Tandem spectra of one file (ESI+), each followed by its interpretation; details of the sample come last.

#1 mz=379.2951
strong (>30%): 147.0803 [C10H11O+] 175.0758 [C11H11O2+] 245.1892 [C17H25O+] 273.1838 344.2577 [C22H34NO2+] 361.2830 [C22H37N2O2+]
medium (5-30%): 149.0944 151.0743 [C9H11O2+] 161.0964 [C11H13O+] 163.0748 [C10H11O2+] 175.1106 [C12H15O+] 185.0951 [C13H13O+] 189.0898 [C12H13O2+] 227.1771 255.1738 290.2118 [C18H28NO2+] 345.2609 362.2863
Call: Tentative composition C22H39N2O3+. Confidence 0.54. tR 6.4 min.

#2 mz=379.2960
strong (>30%): 147.0803 [C10H11O+] 163.0751 [C10H11O2+] 175.0748 [C11H11O2+] 245.1901 [C17H25O+] 273.1834 344.2579 [C22H34NO2+] 361.2854 [C22H37N2O2+]
medium (5-30%): 129.0693 [C10H9+] 149.0958 [C10H13O+] 151.0751 [C9H11O2+] 161.0948 [C11H13O+] 175.1118 [C12H15O+] 189.0918 203.1065 [C13H15O2+] 227.1779 255.1743 290.2123 [C18H28NO2+] 345.2609
Call: Tentative composition C22H39N2O3+. Confidence 0.54. tR 6.5 min.

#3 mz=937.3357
strong (>30%): 299.1396 [C17H19N2O3+] 475.1712
medium (5-30%): 300.1424 476.1747
weak (<5%): 477.1761
Call: Tentatively Bilirubin diglucuronide, C=CC1=C(C)C(=Cc2[nH]c(Cc3[nH]c(C=C4NC(=O)C(C)=C4C=C)c(C)c3CCC(=O)OC3OC(C(=O)O)C(O)C(O)C3O)c(CCC(=O)OC3OC(C(=O)O)C(O)C(O)C3O)c2C)NC1=O or a related isomer (C45H52N4O18, [M+H]+). Likely class: Tetrapyrroles and derivatives. Confidence 0.52. tR 6.5 min.
Possible structures for C45H52N4O18 [M+H]+ (probability): Bilirubin diglucuronide, C=CC1=C(C)C(=Cc2[nH]c(Cc3[nH]c(C=C4NC(=O)C(C)=C4C=C)c(C)c3CCC(=O)OC3OC(C(=O)O)C(O)C(O)C3O)c(CCC(=O)OC3OC(C(=O)O)C(O)C(O)C3O)c2C)NC1=O: 30% | C=CC1=C(C)C(OC(=O)C2OC(O)C(O)C(O)C2O)=NC1=Cc1[nH]c(Cc2[nH]c(C=C3N=C(OC(=O)C4OC(O)C(O)C(O)C4O)C(C=C)=C3C)c(C)c2CCC(=O)O)c(CCC(=O)O)c1C: 4% | not listed: 66%

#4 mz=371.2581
strong (>30%): 107.0866 133.1020 145.0995 147.1157 [C11H15+] 157.1008 [C12H13+] 159.1168 [C12H15+] 169.0998 [C13H13+] 183.1166 [C14H15+] 185.1332 197.1309 [C15H17+] 199.1469 [C15H19+] 211.1477 [C16H19+] 213.1611 247.1697 [C16H23O2+] 281.1845 335.2374 [C24H31O+] 353.2446 355.2603
Call: The ion is C24H35O3+. Confidence 0.99. tR 6.6 min.

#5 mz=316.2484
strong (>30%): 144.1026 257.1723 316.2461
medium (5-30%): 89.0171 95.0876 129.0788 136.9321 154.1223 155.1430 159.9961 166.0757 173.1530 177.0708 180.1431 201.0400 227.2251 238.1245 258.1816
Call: The ion is C17H34NO4+. tR 6.6 min.

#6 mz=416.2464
strong (>30%): 184.1162 230.1204 [C11H20NO2S+]
medium (5-30%): 95.0853 [C7H11+] 107.0851 [C8H11+] 109.0993 158.0982 185.1175 196.1167 [C7H18NO5+] 201.0471 231.1248 242.1207 [C12H20NO2S+] 255.2065 288.1262 [C13H22NO4S+] 383.2313 389.0854 398.2318 399.3242 416.2487 [C21H38NO5S+ (precursor)]
Call: Tentative composition C21H38NO5S+. A better scan would help confirm this. Confidence 0.73. tR 6.6 min.

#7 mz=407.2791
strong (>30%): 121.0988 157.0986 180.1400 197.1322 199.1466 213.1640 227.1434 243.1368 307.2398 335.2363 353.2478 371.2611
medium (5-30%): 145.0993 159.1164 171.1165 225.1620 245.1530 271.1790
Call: [M+H]+ of C24H38O5; best candidate, uncertain: 3-alpha-7-beta-12-keto, CC(CCC(=O)O)C1CCC2C3C(O)CC4CC(O)CCC4(C)C3CC(=O)C12C. tR 6.6 min.

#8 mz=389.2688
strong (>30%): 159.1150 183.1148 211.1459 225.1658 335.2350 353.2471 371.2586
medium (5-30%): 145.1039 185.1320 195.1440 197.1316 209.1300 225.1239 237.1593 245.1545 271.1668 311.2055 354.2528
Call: C24H37O4+; most likely C24H36O4 as [M+H]+. No structure assigned. tR 6.7 min.

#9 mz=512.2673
strong (>30%): 133.1008 [C10H13+] 145.1011 [C11H13+] 157.0999 [C12H13+] 159.1150 211.1470 [C16H19+] 213.1631 [C16H21+] 215.1783 [C16H23+] 321.2582 [C24H33+] 322.2576 [C16H36NO5+] 339.2681 [C24H35O+] 340.2701
medium (5-30%): 147.1181 161.1318 [C12H17+] 173.1311 [C13H17+] 185.1323 [C14H17+] 201.1618 227.1789 [C17H23+] 311.2727 [C23H35+]
Call: Tentative composition C26H42NO7S+. Likely class: Steroids and steroid derivatives. Confidence 0.67. tR 6.7 min.
Possible structures for C26H41NO7S [M+H]+ (probability): CC(CCC(=O)NCC(=O)O)C1CCC2C3CC=C4CC(OS(=O)(=O)O)CCC4(C)C3CCC12C: 13% | not listed: 87%

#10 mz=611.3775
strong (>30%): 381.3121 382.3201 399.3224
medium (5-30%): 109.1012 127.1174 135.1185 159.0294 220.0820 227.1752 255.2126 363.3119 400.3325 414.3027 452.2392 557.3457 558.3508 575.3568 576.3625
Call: The ion is C33H55O10+. tR 6.7 min.

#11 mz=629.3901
strong (>30%): 381.3144 382.3184 399.3251 [C27H43O2+] 400.3281 417.3359 [C27H45O3+]
medium (5-30%): 141.0182 [C6H5O4+] 145.1011 [C11H13+] 159.1180 173.1296 175.1489 201.1615 255.2115 [C19H27+] 363.3009 414.2985 415.3037 [C23H43O6+] 557.3484 [C33H49O7+] 558.3527 [C33H50O7+•] 575.3565 [C33H51O8+]
Call: C33H57O11+; most likely C33H56O11 as [M+H]+. No structure assigned. Likely class: Steroids and steroid derivatives. Confidence 0.91. tR 6.7 min.

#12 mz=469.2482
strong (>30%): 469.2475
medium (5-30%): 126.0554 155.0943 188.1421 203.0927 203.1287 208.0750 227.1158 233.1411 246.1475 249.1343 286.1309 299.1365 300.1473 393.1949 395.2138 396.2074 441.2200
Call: Low-mass fragments fit 126.0554 C6H8NO2+. tR 6.8 min.

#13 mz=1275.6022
strong (>30%): 109.0281 [C6H5O2+] 169.0491 [C8H9O4+] 331.1019 [C14H19O9+]
medium (5-30%): 97.0281 [C5H5O2+] 127.0388 [C6H7O3+] 141.0178 [C6H5O4+] 159.0307 163.0607 [C6H11O5+] 170.0522 211.0602 [C10H11O5+] 271.0800 [C12H15O7+] 332.1038 421.3453 [C30H45O+] 422.3494 439.3557 [C30H47O2+] 440.3598 457.3666 [C30H49O3+] 458.3677
Call: Likely Soyasaponin Af, CC(=O)OCC1OC(OC2C(O)COC(OC3C(O)C(C)(C)CC4C5=CCC6C7(C)CCC(OC8OC(C(=O)O)C(O)C(O)C8OC8OC(CO)C(O)C(O)C8O)C(C)(CO)C7CCC6(C)C5(C)CCC43C)C2O)C(OC(C)=O)C(OC(C)=O)C1OC(C)=O or a close isomer (C61H94O28, [M+H]+). Likely class: Organooxygen compounds. Confidence 0.78. tR 6.9 min.
Possible structures for C61H94O28 [M+H]+ (probability): Soyasaponin Af, CC(=O)OCC1OC(OC2C(O)COC(OC3C(O)C(C)(C)CC4C5=CCC6C7(C)CCC(OC8OC(C(=O)O)C(O)C(O)C8OC8OC(CO)C(O)C(O)C8O)C(C)(CO)C7CCC6(C)C5(C)CCC43C)C2O)C(OC(C)=O)C(OC(C)=O)C1OC(C)=O: 78% | not listed: 22%

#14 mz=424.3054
strong (>30%): 353.2469 [C24H33O2+] 371.2570 [C24H35O3+] 372.2603
medium (5-30%): 125.0958 [C8H13O+] 131.0838 145.1001 [C11H13+] 159.1138 171.1147 209.1378 [C9H21O5+] 211.1495 229.1582 [C16H21O+] 245.1564 283.2017 335.2339 336.2406 354.2490 355.2597 373.2661
Call: Tentative composition C24H42NO5+. A better scan would help confirm this. Confidence 0.74. tR 7.0 min.

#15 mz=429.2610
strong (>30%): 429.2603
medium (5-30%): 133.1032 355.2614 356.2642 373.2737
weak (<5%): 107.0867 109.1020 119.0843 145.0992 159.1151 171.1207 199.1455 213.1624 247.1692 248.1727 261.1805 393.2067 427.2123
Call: Tentative composition C24H38NaO5+. tR 7.0 min.

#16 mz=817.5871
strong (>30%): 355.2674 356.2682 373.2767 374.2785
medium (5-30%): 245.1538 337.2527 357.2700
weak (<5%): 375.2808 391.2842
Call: The ion is C48H81O10+. tR 7.1 min.

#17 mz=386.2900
strong (>30%): 95.0856 [C7H11+] 109.1008 [C8H13+] 183.1733 [C12H23O+] 386.2892 [C21H40NO5+ (precursor)]
medium (5-30%): 123.1152 144.1015 [C7H14NO2+] 145.0498 [C6H9O4+] 165.1627 [C12H21+] 184.1760 327.2109 384.2337
weak (<5%): 96.0879 97.1006 [C7H13+] 110.1043 124.1166 145.1053 207.1760 369.2458
Call: C21H40NO5+; most likely C21H39NO5 as [M+H]+. No structure assigned. Confidence 0.81. tR 7.3 min.

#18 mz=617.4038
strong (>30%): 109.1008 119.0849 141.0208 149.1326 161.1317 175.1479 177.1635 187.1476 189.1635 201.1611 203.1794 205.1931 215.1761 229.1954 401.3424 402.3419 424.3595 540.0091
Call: Tentative composition C36H57O8+. tR 7.4 min.

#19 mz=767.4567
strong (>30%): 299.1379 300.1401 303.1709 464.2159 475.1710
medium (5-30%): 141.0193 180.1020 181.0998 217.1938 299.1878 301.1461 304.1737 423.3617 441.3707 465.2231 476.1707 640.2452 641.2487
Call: The ion is C41H67O13+. A better scan would help confirm this. Some main peaks are unassigned, so the spectrum may be mixed. tR 7.4 min.

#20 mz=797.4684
strong (>30%): 141.0182 [C6H5O4+] 203.1795 [C15H23+] 423.3617 [C30H47O+] 424.3646 441.3710 [C30H49O2+]
medium (5-30%): 159.0283 [C6H7O5+] 163.0594 [C6H11O5+] 163.1477 [C12H19+] 177.1626 [C13H21+] 189.1635 [C14H21+] 191.1788 [C14H23+] 217.1959 219.1739 [C15H23O+] 221.1894 [C15H25O+] 233.1884 [C16H25O+] 405.3500 [C30H45+] 442.3753 599.3960
Call: Tentatively Soyasaponin III, CC1(C)CC(O)C2(C)CCC3(C)C(=CCC4C5(C)CCC(OC6OC(C(=O)O)C(O)C(O)C6OC6OC(CO)C(O)C(O)C6O)C(C)(CO)C5CCC43C)C2C1 or a related isomer (C42H68O14, [M+H]+). Confidence 0.69. tR 7.4 min.
Possible structures for C42H68O14 [M+H]+ (probability): Soyasaponin III, CC1(C)CC(O)C2(C)CCC3(C)C(=CCC4C5(C)CCC(OC6OC(C(=O)O)C(O)C(O)C6OC6OC(CO)C(O)C(O)C6O)C(C)(CO)C5CCC43C)C2C1: 69% | CC1(C)CC2C3=CCC4C5(C)CCC(OC6OC(C(=O)O)C(O)C(O)C6OC6OC(CO)C(O)C(O)C6O)C(C)(CO)C5CCC4(C)C3(C)CCC2(C)CC1O: 7% | not listed: 24%

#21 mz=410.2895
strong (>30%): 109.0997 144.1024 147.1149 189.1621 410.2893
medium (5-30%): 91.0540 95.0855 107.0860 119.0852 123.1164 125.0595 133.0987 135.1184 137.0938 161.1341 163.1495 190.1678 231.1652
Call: Tentative composition C23H40NO5+. A better scan would help confirm this. tR 7.5 min.

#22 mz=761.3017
strong (>30%): 299.1390 [C17H19N2O3+]
medium (5-30%): 300.1411 475.1716 476.1752
Call: Tentatively Bilirubin glucuronide, C=CC1=C(C)C(=Cc2[nH]c(Cc3[nH]c(C=C4NC(=O)C(C)=C4C=C)c(C)c3CCC(=O)O)c(CCC(=O)OC3OC(C(=O)O)C(O)C(O)C3O)c2C)NC1=O or a related isomer (C39H44N4O12, [M+H]+). Likely class: Tetrapyrroles and derivatives. Confidence 0.53. tR 7.5 min.
Possible structures for C39H44N4O12 [M+H]+ (probability): Bilirubin glucuronide, C=CC1=C(C)C(=Cc2[nH]c(Cc3[nH]c(C=C4NC(=O)C(C)=C4C=C)c(C)c3CCC(=O)O)c(CCC(=O)OC3OC(C(=O)O)C(O)C(O)C3O)c2C)NC1=O: 23% | mono(glucosyluronic acid)bilirubin, C=CC1=C(C)C(=Cc2[nH]c(Cc3[nH]c(C=C4NC(=O)C(C)=C4C=C)c(C)c3CCC(=O)OC3OC(C(=O)O)C(O)C(O)C3O)c(CCC(=O)O)c2C)NC1=O: 21% | C=CC1=C(C)C(=Cc2[nH]c(Cc3[nH]c(C=C4NC(=O)C(C)=C4C=C)c(C)c3CCC(=O)O)c(CCC(=O)OC3C(O)C(O)OC(C(=O)O)C3O)c2C)NC1=O: 3% | C=CC1=C(C)C(=Cc2[nH]c(Cc3[nH]c(C=C4NC(=O)C(C)=C4C=C)c(C)c3CCC(=O)O)c(CCC(=O)OC3C(O)OC(C(=O)O)C(O)C3O)c2C)NC1=O: 3% | not listed: 50%

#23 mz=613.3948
strong (>30%): 365.3188 383.3290 [C27H43O+] 384.3331 401.3403 [C27H45O2+]
medium (5-30%): 141.0175 [C6H5O4+] 145.1000 [C11H13+] 201.1646 215.1805 227.1814 241.1921 253.1926 255.2088 [C19H27+] 299.1354 366.3223 402.3409 541.3459 559.3627 [C33H51O7+] 560.3691 [C33H52O7+•]
Call: C33H57O10+; most likely C33H56O10 as [M+H]+. No structure assigned. Likely class: Steroids and steroid derivatives. A better scan would help confirm this. Confidence 0.91. tR 7.5 min.
Possible structures for C33H56O10 [M+H]+ (probability): cholestane-3,7,12,25-tetrol-3-glucuronide, CC(CCCC(C)(C)O)C1CCC2C3C(O)CC4CC(OC5OC(C(=O)O)C(O)C(O)C5O)CCC4(C)C3CC(O)C12C: 41% | CC(C)CC(CC(C)C1CCC2C3C(O)CC4CC(O)CCC4(C)C3CC(O)C12C)OC1OC(C(=O)O)C(O)C(O)C1O: 5% | not listed: 54%

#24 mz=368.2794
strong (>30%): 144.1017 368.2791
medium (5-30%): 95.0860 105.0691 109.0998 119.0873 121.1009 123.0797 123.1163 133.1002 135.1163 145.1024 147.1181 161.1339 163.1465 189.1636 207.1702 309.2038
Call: The ion is C21H38NO4+. A better scan would help confirm this. tR 7.6 min.

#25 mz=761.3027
strong (>30%): 299.1387 [C17H19N2O3+] 475.1708 [C23H27N2O9+]
medium (5-30%): 300.1420 476.1728
Call: Tentatively Bilirubin glucuronide, C=CC1=C(C)C(=Cc2[nH]c(Cc3[nH]c(C=C4NC(=O)C(C)=C4C=C)c(C)c3CCC(=O)O)c(CCC(=O)OC3OC(C(=O)O)C(O)C(O)C3O)c2C)NC1=O or a related isomer (C39H44N4O12, [M+H]+). Confidence 0.53. tR 7.6 min.
Possible structures for C39H44N4O12 [M+H]+ (probability): Bilirubin glucuronide, C=CC1=C(C)C(=Cc2[nH]c(Cc3[nH]c(C=C4NC(=O)C(C)=C4C=C)c(C)c3CCC(=O)O)c(CCC(=O)OC3OC(C(=O)O)C(O)C(O)C3O)c2C)NC1=O: 23% | mono(glucosyluronic acid)bilirubin, C=CC1=C(C)C(=Cc2[nH]c(Cc3[nH]c(C=C4NC(=O)C(C)=C4C=C)c(C)c3CCC(=O)OC3OC(C(=O)O)C(O)C(O)C3O)c(CCC(=O)O)c2C)NC1=O: 21% | C=CC1=C(C)C(=Cc2[nH]c(Cc3[nH]c(C=C4NC(=O)C(C)=C4C=C)c(C)c3CCC(=O)O)c(CCC(=O)OC3C(O)C(O)OC(C(=O)O)C3O)c2C)NC1=O: 3% | C=CC1=C(C)C(=Cc2[nH]c(Cc3[nH]c(C=C4NC(=O)C(C)=C4C=C)c(C)c3CCC(=O)O)c(CCC(=O)OC3C(O)OC(C(=O)O)C(O)C3O)c2C)NC1=O: 3% | not listed: 50%

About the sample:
Listed for the study as a whole: Homo sapiens, Rattus norvegicus
MS platform: maXis
Preparation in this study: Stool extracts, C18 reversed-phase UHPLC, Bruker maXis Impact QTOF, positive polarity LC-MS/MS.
Material: stool
Method: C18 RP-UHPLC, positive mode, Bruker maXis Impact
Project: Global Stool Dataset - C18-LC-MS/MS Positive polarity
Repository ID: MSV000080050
